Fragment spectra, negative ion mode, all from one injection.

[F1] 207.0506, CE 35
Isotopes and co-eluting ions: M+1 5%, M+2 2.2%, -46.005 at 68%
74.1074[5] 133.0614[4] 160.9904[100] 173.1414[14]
Composition C7H11O7-; not identified further. This scan alone may not settle the call. Much of the strong signal is not assigned to this ion. RT 478 s.

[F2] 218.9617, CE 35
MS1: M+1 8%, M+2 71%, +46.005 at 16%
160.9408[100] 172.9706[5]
Composition C8H5Cl2O3-; not identified further. This scan alone may not settle the call. Much of the strong signal is not assigned to this ion. RT 480 s.

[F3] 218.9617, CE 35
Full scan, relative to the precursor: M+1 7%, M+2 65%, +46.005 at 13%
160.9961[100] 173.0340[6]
Ion formula probably C8H5Cl2O3-. This scan alone may not settle the call. Much of the strong signal is not assigned to this ion. RT 481 s.

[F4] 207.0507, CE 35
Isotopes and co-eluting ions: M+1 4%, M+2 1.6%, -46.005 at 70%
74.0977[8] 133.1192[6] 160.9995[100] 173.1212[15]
Composition C7H11O7-; not identified further. This scan alone may not settle the call. Much of the strong signal is not assigned to this ion. RT 482 s.

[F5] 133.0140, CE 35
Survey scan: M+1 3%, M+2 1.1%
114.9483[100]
Composition C4H5O5-; not identified further. This scan alone may not settle the call. Much of the strong signal is not assigned to this ion. RT 483 s.

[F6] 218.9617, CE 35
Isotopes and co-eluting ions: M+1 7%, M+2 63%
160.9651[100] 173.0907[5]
Composition C8H5Cl2O3-; not identified further. This scan alone may not settle the call. Much of the strong signal is not assigned to this ion. RT 483 s.

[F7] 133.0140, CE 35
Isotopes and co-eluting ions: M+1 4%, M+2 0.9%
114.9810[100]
Ion formula probably C4H5O5-. Much of the strong signal is not assigned to this ion. RT 484 s.

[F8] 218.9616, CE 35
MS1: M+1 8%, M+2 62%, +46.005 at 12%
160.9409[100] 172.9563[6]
Ion formula probably C8H5Cl2O3-. This scan alone may not settle the call. Much of the strong signal is not assigned to this ion. RT 485 s.

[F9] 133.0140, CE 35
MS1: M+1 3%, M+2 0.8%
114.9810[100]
Ion formula probably C4H5O5-. Much of the strong signal is not assigned to this ion. RT 486 s.

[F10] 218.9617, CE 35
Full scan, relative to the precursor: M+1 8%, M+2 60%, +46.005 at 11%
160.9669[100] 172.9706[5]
Composition C8H5Cl2O3-; not identified further. This scan alone may not settle the call. Much of the strong signal is not assigned to this ion. RT 487 s.

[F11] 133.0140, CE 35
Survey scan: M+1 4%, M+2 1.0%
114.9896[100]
Ion formula probably C4H5O5-. This scan alone may not settle the call. Much of the strong signal is not assigned to this ion. RT 488 s.

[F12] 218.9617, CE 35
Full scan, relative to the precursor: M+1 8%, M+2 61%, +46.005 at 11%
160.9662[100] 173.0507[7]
Composition C8H5Cl2O3-; not identified further. This scan alone may not settle the call. Much of the strong signal is not assigned to this ion. RT 490 s.

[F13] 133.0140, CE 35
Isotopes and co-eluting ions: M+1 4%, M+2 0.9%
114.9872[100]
Ion formula probably C4H5O5-. Much of the strong signal is not assigned to this ion. RT 491 s.

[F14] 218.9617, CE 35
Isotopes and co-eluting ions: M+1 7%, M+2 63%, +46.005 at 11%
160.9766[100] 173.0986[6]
Ion formula probably C8H5Cl2O3-. This scan alone may not settle the call. Much of the strong signal is not assigned to this ion. RT 492 s.

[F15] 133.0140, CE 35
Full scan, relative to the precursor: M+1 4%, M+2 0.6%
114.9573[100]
Reads as inorganic or metal-containing ion. This scan alone may not settle the call. RT 493 s.

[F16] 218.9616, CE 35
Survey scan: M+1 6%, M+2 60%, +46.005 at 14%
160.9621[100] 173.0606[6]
Composition C8H5Cl2O3-; not identified further. This scan alone may not settle the call. Much of the strong signal is not assigned to this ion. RT 494 s.

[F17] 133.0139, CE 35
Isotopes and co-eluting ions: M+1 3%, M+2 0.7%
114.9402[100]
Ion formula probably C4H5O5-. This scan alone may not settle the call. Much of the strong signal is not assigned to this ion. RT 495 s.

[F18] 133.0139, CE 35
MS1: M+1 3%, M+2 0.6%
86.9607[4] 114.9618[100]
Reads as inorganic or metal-containing ion. This scan alone may not settle the call. RT 499 s.

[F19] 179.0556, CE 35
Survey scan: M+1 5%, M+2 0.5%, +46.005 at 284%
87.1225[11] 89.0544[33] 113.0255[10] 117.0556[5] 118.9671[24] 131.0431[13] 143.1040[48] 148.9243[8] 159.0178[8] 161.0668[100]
Ion formula probably C6H11O6-. Another ion of the same compound would help confirm this. Much of the strong signal is not assigned to this ion. RT 504 s.

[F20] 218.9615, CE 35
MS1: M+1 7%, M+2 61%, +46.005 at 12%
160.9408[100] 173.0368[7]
Composition C8H5Cl2O3-; not identified further. This scan alone may not settle the call. Much of the strong signal is not assigned to this ion. RT 504 s.

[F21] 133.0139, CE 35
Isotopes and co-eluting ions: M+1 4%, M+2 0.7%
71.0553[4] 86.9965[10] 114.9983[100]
Composition C4H5O5-; not identified further. This scan alone may not settle the call. Much of the strong signal is not assigned to this ion. RT 505 s.

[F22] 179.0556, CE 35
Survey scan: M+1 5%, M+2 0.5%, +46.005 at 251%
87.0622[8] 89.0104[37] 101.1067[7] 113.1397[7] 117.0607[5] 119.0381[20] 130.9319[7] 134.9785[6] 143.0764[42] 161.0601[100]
Composition C6H11O6-; not identified further. Another ion of the same compound would help confirm this. Much of the strong signal is not assigned to this ion. RT 506 s.

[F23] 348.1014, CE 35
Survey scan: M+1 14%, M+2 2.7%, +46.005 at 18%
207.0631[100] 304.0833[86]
Tentatively Ampicillin, CC1(C)SC2C(NC(=O)C(N)c3ccccc3)C(=O)N2C1C(=O)O or a related isomer (C16H19N3O4S, [M-H]-). This scan alone may not settle the call. RT 506 s.
Structure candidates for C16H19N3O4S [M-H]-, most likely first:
  Ampicillin, CC1(C)SC2C(NC(=O)C(N)c3ccccc3)C(=O)N2C1C(=O)O 0.68
  Penicillin T, CC1(C)SC2C(NC(=O)Cc3ccc(N)cc3)C(=O)N2C1C(=O)O 0.03
  something else 0.29

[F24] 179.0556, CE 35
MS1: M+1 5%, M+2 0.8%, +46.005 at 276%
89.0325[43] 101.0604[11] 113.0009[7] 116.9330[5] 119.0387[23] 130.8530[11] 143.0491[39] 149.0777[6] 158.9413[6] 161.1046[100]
Composition C6H11O6-; not identified further. Another ion of the same compound would help confirm this. Much of the strong signal is not assigned to this ion. RT 507 s.

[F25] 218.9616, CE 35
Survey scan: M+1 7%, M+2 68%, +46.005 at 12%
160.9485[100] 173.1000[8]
Composition C8H5Cl2O3-; not identified further. This scan alone may not settle the call. Much of the strong signal is not assigned to this ion. RT 508 s.

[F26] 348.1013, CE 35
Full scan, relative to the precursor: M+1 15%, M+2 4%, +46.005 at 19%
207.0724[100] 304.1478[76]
Tentatively Ampicillin, CC1(C)SC2C(NC(=O)C(N)c3ccccc3)C(=O)N2C1C(=O)O or a related isomer (C16H19N3O4S, [M-H]-). This scan alone may not settle the call. RT 508 s.
Structure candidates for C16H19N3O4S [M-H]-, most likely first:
  Ampicillin, CC1(C)SC2C(NC(=O)C(N)c3ccccc3)C(=O)N2C1C(=O)O 0.68
  Penicillin T, CC1(C)SC2C(NC(=O)Cc3ccc(N)cc3)C(=O)N2C1C(=O)O 0.03
  something else 0.29

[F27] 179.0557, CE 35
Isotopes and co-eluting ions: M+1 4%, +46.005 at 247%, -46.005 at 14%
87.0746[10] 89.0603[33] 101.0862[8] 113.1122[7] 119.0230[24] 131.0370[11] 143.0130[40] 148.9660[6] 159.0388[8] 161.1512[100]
Composition C6H11O6-; not identified further. Another ion of the same compound would help confirm this. Much of the strong signal is not assigned to this ion. RT 511 s.

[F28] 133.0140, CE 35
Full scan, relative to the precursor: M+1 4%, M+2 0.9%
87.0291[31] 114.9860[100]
Composition C4H5O5-; not identified further. This scan alone may not settle the call. Much of the strong signal is not assigned to this ion. RT 512 s.

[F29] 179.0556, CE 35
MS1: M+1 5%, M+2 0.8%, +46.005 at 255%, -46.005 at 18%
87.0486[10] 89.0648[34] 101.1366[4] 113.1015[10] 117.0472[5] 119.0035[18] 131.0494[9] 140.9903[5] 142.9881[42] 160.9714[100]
Composition C6H11O6-; not identified further. Another ion of the same compound would help confirm this. Much of the strong signal is not assigned to this ion. RT 513 s.

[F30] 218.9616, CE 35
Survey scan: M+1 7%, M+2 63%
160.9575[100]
Ion formula probably C8H5Cl2O3-. RT 513 s.
Fragment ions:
  m/z 160.9575 C6H3Cl2O- (C2H2O2 lost)

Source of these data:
Listed for the study as a whole: Jatropha curcas, blank sample
MS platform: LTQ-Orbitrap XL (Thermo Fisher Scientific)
Sample: dev stage: stage 2; isolate: KDRI2022_SE15_JC0002; organism: Jatropha curcas; tissue: fruit
Title: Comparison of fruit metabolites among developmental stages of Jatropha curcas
